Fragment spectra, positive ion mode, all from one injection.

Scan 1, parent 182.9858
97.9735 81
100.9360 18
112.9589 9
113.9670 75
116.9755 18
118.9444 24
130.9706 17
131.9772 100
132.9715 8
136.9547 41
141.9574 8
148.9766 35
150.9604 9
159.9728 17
Likely inorganic or metal-containing ion. Elutes at 763 s.

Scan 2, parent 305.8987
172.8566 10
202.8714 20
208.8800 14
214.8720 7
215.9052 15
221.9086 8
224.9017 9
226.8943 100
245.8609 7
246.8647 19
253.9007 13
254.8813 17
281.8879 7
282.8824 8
Likely inorganic or metal-containing ion. This scan alone may not settle the call. Elutes at 760 s.

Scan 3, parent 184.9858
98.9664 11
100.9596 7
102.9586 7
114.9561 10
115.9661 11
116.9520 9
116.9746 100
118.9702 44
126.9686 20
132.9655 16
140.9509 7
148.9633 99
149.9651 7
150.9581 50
Likely inorganic or metal-containing ion. Elutes at 740 s.

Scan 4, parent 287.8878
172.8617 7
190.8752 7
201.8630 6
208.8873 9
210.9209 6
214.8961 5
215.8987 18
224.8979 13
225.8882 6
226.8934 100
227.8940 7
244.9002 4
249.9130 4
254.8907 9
Likely inorganic or metal-containing ion. Elutes at 763 s.

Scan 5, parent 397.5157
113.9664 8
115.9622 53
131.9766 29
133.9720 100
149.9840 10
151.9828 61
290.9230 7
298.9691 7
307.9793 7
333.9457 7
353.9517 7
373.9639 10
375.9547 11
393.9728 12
Likely inorganic or metal-containing ion. Elutes at 770 s.

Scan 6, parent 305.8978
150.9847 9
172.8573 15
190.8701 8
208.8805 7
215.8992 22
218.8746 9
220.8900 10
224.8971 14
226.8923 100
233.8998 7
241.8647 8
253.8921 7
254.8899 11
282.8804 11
Likely inorganic or metal-containing ion. This scan alone may not settle the call. Elutes at 762 s.

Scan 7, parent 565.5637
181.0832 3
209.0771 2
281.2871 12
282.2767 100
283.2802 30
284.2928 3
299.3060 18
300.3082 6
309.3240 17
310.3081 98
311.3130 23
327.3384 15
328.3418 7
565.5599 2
Ion formula C36H73N2O2+; adduct and structure open. This scan alone may not settle the call. Elutes at 688 s.

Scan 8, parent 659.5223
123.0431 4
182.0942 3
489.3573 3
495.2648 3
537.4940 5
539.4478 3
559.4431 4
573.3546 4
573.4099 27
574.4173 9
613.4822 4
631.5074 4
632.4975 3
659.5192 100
Neutral losses: C2H6O to 613.4822. Elutes at 706 s.

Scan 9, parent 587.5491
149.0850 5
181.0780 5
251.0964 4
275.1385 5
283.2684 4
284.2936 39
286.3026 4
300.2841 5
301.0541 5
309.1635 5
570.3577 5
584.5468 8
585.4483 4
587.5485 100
Tentative composition C36H72N2NaO2+. Another ion of the same compound would help confirm this. Elutes at 684 s.

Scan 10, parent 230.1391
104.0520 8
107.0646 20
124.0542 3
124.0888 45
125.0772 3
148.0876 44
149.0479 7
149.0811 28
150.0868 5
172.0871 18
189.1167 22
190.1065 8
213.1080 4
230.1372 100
Ranked ion formulas (unconfirmed): C11H20NO4+ (41% of fragment height). Elutes at 736 s.

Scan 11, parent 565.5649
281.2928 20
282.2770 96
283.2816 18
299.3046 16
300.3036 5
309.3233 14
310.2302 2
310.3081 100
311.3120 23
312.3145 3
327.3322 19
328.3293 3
Ion formula C36H73N2O2+; adduct and structure open. This scan alone may not settle the call. Elutes at 689 s.

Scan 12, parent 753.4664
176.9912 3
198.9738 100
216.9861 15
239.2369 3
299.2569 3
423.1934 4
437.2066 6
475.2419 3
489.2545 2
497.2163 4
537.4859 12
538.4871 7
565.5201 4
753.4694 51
Ranked ion formulas (unconfirmed): C36H70N2O12P+ (97% of fragment height). Elutes at 669 s.

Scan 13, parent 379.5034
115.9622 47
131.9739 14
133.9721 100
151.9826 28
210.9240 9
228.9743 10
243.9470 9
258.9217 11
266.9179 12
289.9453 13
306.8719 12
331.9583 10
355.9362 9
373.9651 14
Likely inorganic or metal-containing ion. Elutes at 762 s.

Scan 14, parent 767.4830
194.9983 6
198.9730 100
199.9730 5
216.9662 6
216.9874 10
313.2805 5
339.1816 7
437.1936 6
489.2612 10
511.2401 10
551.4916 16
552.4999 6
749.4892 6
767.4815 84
Tentative composition C40H73NaO10P+. Elutes at 662 s.

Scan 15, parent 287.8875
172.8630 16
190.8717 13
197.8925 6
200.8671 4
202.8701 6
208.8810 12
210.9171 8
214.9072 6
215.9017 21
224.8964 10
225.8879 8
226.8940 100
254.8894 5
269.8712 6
Likely inorganic or metal-containing ion. Elutes at 762 s.

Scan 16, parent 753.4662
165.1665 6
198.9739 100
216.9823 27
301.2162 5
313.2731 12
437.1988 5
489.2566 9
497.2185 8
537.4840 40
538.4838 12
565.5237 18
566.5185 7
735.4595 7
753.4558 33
Ranked ion formulas (unconfirmed): C36H70N2O12P+ (93% of fragment height). Elutes at 650 s.

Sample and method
Organism or sample type: Bacillus subtilis
MS platform: maXis
This injection: strain: EA-CB0015; genotype: morphotype S
Data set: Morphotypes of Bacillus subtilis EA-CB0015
